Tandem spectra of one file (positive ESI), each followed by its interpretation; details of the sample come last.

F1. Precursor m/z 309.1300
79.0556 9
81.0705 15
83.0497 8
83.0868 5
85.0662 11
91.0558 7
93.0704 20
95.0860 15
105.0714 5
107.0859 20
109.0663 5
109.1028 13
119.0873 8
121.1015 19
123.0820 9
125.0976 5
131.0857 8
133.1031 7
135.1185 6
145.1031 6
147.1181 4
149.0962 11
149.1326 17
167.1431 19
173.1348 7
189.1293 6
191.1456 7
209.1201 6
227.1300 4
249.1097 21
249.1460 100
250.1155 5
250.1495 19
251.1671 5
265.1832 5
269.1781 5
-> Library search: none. Formula candidates: C11H21N2O8+ 0.13. Losses from the precursor: C2H4O2 to 249.1097. By mass alone: 149.1326 C11H17+, 131.0857 C10H11+, 121.1015 C9H13+, 107.0859 C8H11+, 95.0860 C7H11+, 93.0704 C7H9+, 83.0497 C5H7O+, 81.0705 C6H9+. tR 4.7 min.

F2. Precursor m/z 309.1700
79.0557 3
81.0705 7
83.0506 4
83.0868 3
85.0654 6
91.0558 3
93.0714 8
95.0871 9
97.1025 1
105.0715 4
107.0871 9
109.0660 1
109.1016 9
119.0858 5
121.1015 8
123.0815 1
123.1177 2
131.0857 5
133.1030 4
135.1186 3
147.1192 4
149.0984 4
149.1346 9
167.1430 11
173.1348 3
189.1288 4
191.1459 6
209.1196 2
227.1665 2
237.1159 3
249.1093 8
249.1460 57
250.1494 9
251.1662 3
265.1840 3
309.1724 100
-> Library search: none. No confident formula. By mass alone: 131.0857 C10H11+, 121.1015 C9H13+, 119.0858 C9H11+, 109.1016 C8H13+, 85.0654 C5H9O+, 81.0705 C6H9+. tR 4.7 min.

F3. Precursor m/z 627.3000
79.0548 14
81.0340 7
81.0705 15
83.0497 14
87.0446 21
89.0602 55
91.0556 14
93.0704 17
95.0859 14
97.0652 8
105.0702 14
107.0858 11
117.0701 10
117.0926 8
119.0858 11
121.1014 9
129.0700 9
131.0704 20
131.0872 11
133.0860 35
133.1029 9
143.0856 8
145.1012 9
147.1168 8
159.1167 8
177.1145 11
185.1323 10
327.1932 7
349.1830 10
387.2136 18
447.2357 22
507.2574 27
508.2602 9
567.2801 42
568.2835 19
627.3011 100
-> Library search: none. No confident formula. Losses from the precursor: C2H4O2 to 567.2801, C6H12O6 to 447.2357. By mass alone: 159.1167 C12H15+, 147.1168 C11H15+, 145.1012 C11H13+, 143.0856 C11H11+, 129.0700 C10H9+, 121.1014 C9H13+, 119.0858 C9H11+, 117.0701 C9H9+, 107.0858 C8H11+, 105.0702 C8H9+, 95.0859 C7H11+, 93.0704 C7H9+, 89.0602 C4H9O2+, 87.0446 C4H7O2+, 83.0497 C5H7O+, 81.0705 C6H9+, 81.0340 C5H5O+, 79.0548 C6H7+. tR 4.7 min.

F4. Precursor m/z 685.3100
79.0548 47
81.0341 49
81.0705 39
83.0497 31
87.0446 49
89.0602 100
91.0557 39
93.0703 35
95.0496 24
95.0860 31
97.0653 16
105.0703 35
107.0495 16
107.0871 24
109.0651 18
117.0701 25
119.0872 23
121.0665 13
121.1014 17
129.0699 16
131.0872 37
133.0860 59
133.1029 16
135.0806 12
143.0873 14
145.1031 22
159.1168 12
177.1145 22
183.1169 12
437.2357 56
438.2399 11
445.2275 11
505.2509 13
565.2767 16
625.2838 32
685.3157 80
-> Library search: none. No confident formula. By mass alone: 159.1168 C12H15+, 129.0699 C10H9+, 121.1014 C9H13+, 117.0701 C9H9+, 105.0703 C8H9+, 95.0860 C7H11+, 93.0703 C7H9+, 89.0602 C4H9O2+, 87.0446 C4H7O2+, 83.0497 C5H7O+, 81.0705 C6H9+, 81.0341 C5H5O+, 79.0548 C6H7+. tR 4.7 min.

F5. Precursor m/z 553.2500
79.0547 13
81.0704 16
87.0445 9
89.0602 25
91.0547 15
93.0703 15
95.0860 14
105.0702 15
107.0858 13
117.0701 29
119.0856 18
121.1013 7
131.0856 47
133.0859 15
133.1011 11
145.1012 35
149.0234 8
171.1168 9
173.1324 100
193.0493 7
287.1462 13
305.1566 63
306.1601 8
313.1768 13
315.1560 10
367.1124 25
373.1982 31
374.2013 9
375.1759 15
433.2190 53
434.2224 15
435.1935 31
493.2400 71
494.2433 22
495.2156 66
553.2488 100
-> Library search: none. No confident formula. By mass alone: 173.1324 C13H17+, 171.1168 C13H15+, 145.1012 C11H13+, 131.0856 C10H11+, 121.1013 C9H13+, 119.0856 C9H11+, 117.0701 C9H9+, 107.0858 C8H11+, 105.0702 C8H9+, 95.0860 C7H11+, 93.0703 C7H9+, 91.0547 C7H7+, 89.0602 C4H9O2+, 87.0445 C4H7O2+, 81.0704 C6H9+, 79.0547 C6H7+. tR 4.8 min.

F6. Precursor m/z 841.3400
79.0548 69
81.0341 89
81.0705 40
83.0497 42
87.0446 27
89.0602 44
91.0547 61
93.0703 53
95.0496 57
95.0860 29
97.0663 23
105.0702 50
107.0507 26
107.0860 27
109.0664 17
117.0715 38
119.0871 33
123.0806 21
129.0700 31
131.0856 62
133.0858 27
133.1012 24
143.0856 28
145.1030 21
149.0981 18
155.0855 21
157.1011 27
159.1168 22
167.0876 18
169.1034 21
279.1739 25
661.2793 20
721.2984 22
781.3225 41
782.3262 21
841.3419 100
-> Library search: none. No confident formula. Losses from the precursor: C2H4O2 to 781.3225, C6H12O6 to 661.2793. By mass alone: 159.1168 C12H15+, 157.1011 C12H13+, 155.0855 C12H11+, 143.0856 C11H11+, 131.0856 C10H11+, 129.0700 C10H9+, 107.0860 C8H11+, 105.0702 C8H9+, 95.0860 C7H11+, 93.0703 C7H9+, 91.0547 C7H7+, 89.0602 C4H9O2+, 87.0446 C4H7O2+, 83.0497 C5H7O+, 81.0705 C6H9+, 81.0341 C5H5O+, 79.0548 C6H7+. tR 4.8 min.

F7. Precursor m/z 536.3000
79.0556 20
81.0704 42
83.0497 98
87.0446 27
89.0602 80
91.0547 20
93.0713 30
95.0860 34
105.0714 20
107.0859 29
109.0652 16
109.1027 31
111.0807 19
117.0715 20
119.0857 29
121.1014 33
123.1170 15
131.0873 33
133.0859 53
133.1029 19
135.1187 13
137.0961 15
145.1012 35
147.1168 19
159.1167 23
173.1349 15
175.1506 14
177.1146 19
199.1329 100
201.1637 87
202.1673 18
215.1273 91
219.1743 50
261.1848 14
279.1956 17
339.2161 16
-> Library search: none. Formula candidates: C25H47NO9P+ 0.38. By mass alone: 159.1167 C12H15+, 147.1168 C11H15+, 145.1012 C11H13+, 123.1170 C9H15+, 121.1014 C9H13+, 119.0857 C9H11+, 107.0859 C8H11+, 95.0860 C7H11+, 91.0547 C7H7+, 89.0602 C4H9O2+, 87.0446 C4H7O2+, 83.0497 C5H7O+, 81.0704 C6H9+. tR 4.8 min.

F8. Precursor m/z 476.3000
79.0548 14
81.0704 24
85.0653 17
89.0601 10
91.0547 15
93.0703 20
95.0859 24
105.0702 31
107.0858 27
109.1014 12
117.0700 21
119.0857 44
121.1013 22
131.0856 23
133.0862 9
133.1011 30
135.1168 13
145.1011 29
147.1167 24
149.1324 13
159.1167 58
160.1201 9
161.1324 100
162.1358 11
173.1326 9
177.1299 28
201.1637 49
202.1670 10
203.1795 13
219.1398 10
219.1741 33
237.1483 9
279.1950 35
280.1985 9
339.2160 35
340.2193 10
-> Tentative composition C27H42NO6+. Estimated probability 0.73. tR 4.9 min.
Peak formulas, by exact mass: 79.0548 = C6H7+; 81.0704 = C6H9+; 85.0653 = C5H9O+; 91.0547 = C7H7+; 93.0703 = C7H9+; 95.0859 = C7H11+; 105.0702 = C8H9+; 107.0858 = C8H11+; 109.1014 = C8H13+; 117.0700 = C9H9+; 119.0857 = C9H11+; 121.1013 = C9H13+; 131.0856 = C10H11+; 135.1168 = C10H15+; 145.1011 = C11H13+; 147.1167 = C11H15+; 149.1324 = C11H17+; 159.1167 = C12H15+; 161.1324 = C12H17+; 173.1326 = C13H17+; 201.1637 = C15H21+; 203.1795 = C15H23+; 219.1398 = C14H19O2+; 219.1741 = C15H23O+; 237.1483 = C14H21O3+; 279.1950 = C17H27O3+; 339.2160 = C19H31O5+

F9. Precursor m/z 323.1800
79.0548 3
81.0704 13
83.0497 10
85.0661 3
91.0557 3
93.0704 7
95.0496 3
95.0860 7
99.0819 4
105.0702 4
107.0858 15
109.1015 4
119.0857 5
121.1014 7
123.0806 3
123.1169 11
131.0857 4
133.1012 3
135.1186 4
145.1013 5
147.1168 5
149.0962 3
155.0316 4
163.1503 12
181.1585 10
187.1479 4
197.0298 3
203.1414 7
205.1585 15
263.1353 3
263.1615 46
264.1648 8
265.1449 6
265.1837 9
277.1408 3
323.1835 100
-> Ion C16H28NaO5+, likely [M+Na]+ of C16H28O5; structure open. Estimated probability 0.71. tR 4.9 min.
Peak formulas, by exact mass: 79.0548 = C6H7+; 81.0704 = C6H9+; 83.0497 = C5H7O+; 93.0704 = C7H9+; 95.0496 = C6H7O+; 95.0860 = C7H11+; 105.0702 = C8H9+; 107.0858 = C8H11+; 109.1015 = C8H13+; 119.0857 = C9H11+; 121.1014 = C9H13+; 123.0806 = C8H11O+; 123.1169 = C9H15+; 131.0857 = C10H11+; 145.1013 = C11H13+; 147.1168 = C11H15+; 149.0962 = C10H13O+; 155.0316 = C5H8NaO4+; 181.1585 = C12H21O+; 187.1479 = C14H19+; 203.1414 = C12H20NaO+; 205.1585 = C14H21O+; 263.1615 = C14H24NaO3+ (loss of C2H4O2); 277.1408 = C14H22NaO4+ (loss of C2H6O); 323.1835 = precursor

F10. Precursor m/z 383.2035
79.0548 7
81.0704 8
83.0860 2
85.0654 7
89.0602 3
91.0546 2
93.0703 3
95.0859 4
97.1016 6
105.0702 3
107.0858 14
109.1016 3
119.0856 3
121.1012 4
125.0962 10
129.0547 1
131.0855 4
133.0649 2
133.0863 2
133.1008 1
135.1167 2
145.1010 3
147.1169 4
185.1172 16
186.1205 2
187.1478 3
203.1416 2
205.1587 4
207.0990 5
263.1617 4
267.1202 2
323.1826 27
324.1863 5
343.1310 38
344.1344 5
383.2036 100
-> Tentative composition C18H32NaO7+. This ion alone may not settle the call. Estimated probability 0.56. tR 5.0 min.
Peak formulas, by exact mass: 79.0548 = C6H7+; 81.0704 = C6H9+; 83.0860 = C6H11+; 85.0654 = C5H9O+; 89.0602 = C4H9O2+; 91.0546 = C7H7+; 93.0703 = C7H9+; 95.0859 = C7H11+; 97.1016 = C7H13+; 105.0702 = C8H9+; 107.0858 = C8H11+; 109.1016 = C8H13+; 119.0856 = C9H11+; 121.1012 = C9H13+; 125.0962 = C8H13O+; 131.0855 = C10H11+; 133.0649 = C9H9O+; 135.1167 = C10H15+; 145.1010 = C11H13+; 147.1169 = C11H15+; 185.1172 = C10H17O3+; 187.1478 = C14H19+; 203.1416 = C12H20NaO+; 205.1587 = C14H21O+; 207.0990 = C10H16NaO3+; 263.1617 = C14H24NaO3+; 267.1202 = C12H20NaO5+; 323.1826 = C16H28NaO5+ (loss of C2H4O2); 383.2036 = precursor

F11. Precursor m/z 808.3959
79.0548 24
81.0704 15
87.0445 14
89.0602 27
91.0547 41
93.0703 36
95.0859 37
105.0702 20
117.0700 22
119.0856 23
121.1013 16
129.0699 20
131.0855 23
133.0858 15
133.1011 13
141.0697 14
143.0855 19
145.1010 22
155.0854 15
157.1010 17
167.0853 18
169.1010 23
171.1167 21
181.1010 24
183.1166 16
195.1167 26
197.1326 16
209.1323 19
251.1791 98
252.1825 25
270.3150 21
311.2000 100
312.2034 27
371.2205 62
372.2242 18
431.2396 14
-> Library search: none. No confident formula. By mass alone: 171.1167 C13H15+, 169.1010 C13H13+, 157.1010 C12H13+, 155.0854 C12H11+, 145.1010 C11H13+, 143.0855 C11H11+, 141.0697 C11H9+, 131.0855 C10H11+, 129.0699 C10H9+, 121.1013 C9H13+, 119.0856 C9H11+, 117.0700 C9H9+, 105.0702 C8H9+, 95.0859 C7H11+, 93.0703 C7H9+, 91.0547 C7H7+, 89.0602 C4H9O2+, 87.0445 C4H7O2+, 81.0704 C6H9+, 79.0548 C6H7+. tR 5.1 min.

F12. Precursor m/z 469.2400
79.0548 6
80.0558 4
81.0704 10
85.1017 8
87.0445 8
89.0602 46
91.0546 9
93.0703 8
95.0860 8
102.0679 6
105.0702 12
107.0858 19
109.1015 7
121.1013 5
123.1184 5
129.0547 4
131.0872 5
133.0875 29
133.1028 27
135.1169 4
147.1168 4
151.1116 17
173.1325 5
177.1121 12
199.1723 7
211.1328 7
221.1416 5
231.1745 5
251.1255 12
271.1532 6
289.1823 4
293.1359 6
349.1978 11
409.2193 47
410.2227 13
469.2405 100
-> Ion C22H38NaO9+, likely [M+Na]+ of C22H38O9; structure open. This ion alone may not settle the call. Estimated probability 0.77. tR 5.1 min.
Peak formulas, by exact mass: 79.0548 = C6H7+; 81.0704 = C6H9+; 85.1017 = C6H13+; 87.0445 = C4H7O2+; 89.0602 = C4H9O2+; 91.0546 = C7H7+; 93.0703 = C7H9+; 95.0860 = C7H11+; 105.0702 = C8H9+; 107.0858 = C8H11+; 109.1015 = C8H13+; 121.1013 = C9H13+; 129.0547 = C6H9O3+; 135.1169 = C10H15+; 147.1168 = C11H15+; 151.1116 = C10H15O+; 173.1325 = C13H17+; 211.1328 = C12H19O3+; 231.1745 = C16H23O+; 251.1255 = C12H20NaO4+; 293.1359 = C14H22NaO5+; 349.1978 = C18H30NaO5+; 409.2193 = C20H34NaO7+ (loss of C2H4O2); 469.2405 = precursor

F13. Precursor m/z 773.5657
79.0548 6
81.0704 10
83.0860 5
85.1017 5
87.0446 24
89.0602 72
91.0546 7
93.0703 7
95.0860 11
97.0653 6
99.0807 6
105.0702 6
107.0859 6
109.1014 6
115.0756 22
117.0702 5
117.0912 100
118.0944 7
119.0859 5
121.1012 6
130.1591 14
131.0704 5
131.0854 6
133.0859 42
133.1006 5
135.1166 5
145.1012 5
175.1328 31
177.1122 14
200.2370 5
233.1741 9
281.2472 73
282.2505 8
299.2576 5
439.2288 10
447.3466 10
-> Tentatively CC(O)COC(C)COC(C)COC(C)COC(C)COC(C)COC(C)COC(C)COC(C)COC(C)COC(C)COC(C)COC(C)CO (C39H80O14, [M+H]+). This scan alone may not settle the call. Estimated probability 0.53. tR 5.1 min.
Peak formulas, by exact mass: 79.0548 = C6H7+; 81.0704 = C6H9+; 83.0860 = C6H11+; 85.1017 = C6H13+; 87.0446 = C4H7O2+; 89.0602 = C4H9O2+; 91.0546 = C7H7+; 93.0703 = C7H9+; 95.0860 = C7H11+; 97.0653 = C6H9O+; 99.0807 = C6H11O+; 105.0702 = C8H9+; 107.0859 = C8H11+; 109.1014 = C8H13+; 115.0756 = C6H11O2+; 117.0702 = C9H9+; 117.0912 = C6H13O2+; 119.0859 = C9H11+; 121.1012 = C9H13+; 131.0704 = C6H11O3+; 131.0854 = C10H11+; 135.1166 = C10H15+; 145.1012 = C11H13+; 175.1328 = C9H19O3+; 233.1741 = C12H25O4+; 281.2472 = C18H33O2+; 299.2576 = C18H35O3+
Chance of each structure for C39H80O14 [M+H]+: CC(O)COC(C)COC(C)COC(C)COC(C)COC(C)COC(C)COC(C)COC(C)COC(C)COC(C)COC(C)COC(C)CO: 0.53; other: 0.47

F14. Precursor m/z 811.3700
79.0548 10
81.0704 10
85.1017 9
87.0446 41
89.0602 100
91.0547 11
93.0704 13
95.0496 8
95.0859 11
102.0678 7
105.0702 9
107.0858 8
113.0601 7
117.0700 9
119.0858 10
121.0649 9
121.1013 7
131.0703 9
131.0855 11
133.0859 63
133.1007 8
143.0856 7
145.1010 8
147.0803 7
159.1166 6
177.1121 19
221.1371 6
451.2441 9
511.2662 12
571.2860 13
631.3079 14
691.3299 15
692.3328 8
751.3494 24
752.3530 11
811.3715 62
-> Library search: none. No confident formula. Losses from the precursor: C2H4O2 to 751.3494, C6H12O6 to 631.3079. By mass alone: 159.1166 C12H15+, 145.1010 C11H13+, 143.0856 C11H11+, 131.0855 C10H11+, 121.1013 C9H13+, 119.0858 C9H11+, 117.0700 C9H9+, 107.0858 C8H11+, 105.0702 C8H9+, 95.0859 C7H11+, 93.0704 C7H9+, 91.0547 C7H7+, 89.0602 C4H9O2+, 87.0446 C4H7O2+, 85.1017 C6H13+, 81.0704 C6H9+, 79.0548 C6H7+. tR 5.1 min.

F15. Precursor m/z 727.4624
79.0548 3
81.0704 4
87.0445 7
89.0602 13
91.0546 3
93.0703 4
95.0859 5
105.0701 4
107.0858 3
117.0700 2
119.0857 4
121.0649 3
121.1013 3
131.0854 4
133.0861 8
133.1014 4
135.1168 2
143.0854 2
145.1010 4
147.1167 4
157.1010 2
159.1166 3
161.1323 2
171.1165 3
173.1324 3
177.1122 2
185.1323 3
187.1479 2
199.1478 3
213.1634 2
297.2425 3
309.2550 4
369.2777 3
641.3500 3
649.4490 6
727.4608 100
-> Tentatively CCCCCCCCCc1ccc(OCCOCCOCCOCCOCCOCCOCCOCCOCCOCCOCCO)cc1 or a related isomer (C37H68O12, [M+Na]+). This ion alone may not settle the call. Estimated probability 0.51. tR 5.4 min.
Peak formulas, by exact mass: 79.0548 = C6H7+; 81.0704 = C6H9+; 87.0445 = C4H7O2+; 89.0602 = C4H9O2+; 91.0546 = C7H7+; 93.0703 = C7H9+; 95.0859 = C7H11+; 105.0701 = C8H9+; 107.0858 = C8H11+; 117.0700 = C9H9+; 119.0857 = C9H11+; 121.0649 = C8H9O+; 121.1013 = C9H13+; 131.0854 = C10H11+; 135.1168 = C10H15+; 143.0854 = C11H11+; 145.1010 = C11H13+; 147.1167 = C11H15+; 157.1010 = C12H13+; 159.1166 = C12H15+; 161.1323 = C12H17+; 171.1165 = C13H15+; 173.1324 = C13H17+; 185.1323 = C14H17+; 187.1479 = C14H19+; 199.1478 = C15H19+; 213.1634 = C16H21+; 641.3500 = C31H54NaO12+ (loss of C6H14); 727.4608 = precursor

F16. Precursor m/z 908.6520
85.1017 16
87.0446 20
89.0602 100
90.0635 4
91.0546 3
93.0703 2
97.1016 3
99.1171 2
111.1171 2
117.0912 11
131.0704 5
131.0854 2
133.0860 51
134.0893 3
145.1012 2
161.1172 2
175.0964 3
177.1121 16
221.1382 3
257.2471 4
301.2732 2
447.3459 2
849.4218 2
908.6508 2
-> Tentatively CCCCCCCCCCCCOCCOCCOCCOCCOCCOCCOCCOCCOCCOCCOCCOCCOCCOCCOCCOCCO or a related isomer (C44H90O17, [M+NH4]+). Estimated probability 0.51. tR 5.4 min.
Peak formulas, by exact mass: 85.1017 = C6H13+; 87.0446 = C4H7O2+; 89.0602 = C4H9O2+; 117.0912 = C6H13O2+; 131.0704 = C6H11O3+; 257.2471 = C16H33O2+; 908.6508 = precursor
Chance of each structure for C44H90O17 [M+NH4]+: CCCCCCCCCCCCOCCOCCOCCOCCOCCOCCOCCOCCOCCOCCOCCOCCOCCOCCOCCOCCO: 0.25; other: 0.75

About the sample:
Sample origin: Homo sapiens
Instrument: Q Exactive
Preparation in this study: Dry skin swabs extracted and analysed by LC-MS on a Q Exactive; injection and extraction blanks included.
Material: skin swab, left hip (dry swab)
Clinical group: pre rupture
Time: 0 days since placement
Data set: Swabs from Forensics Body Decomposition Project
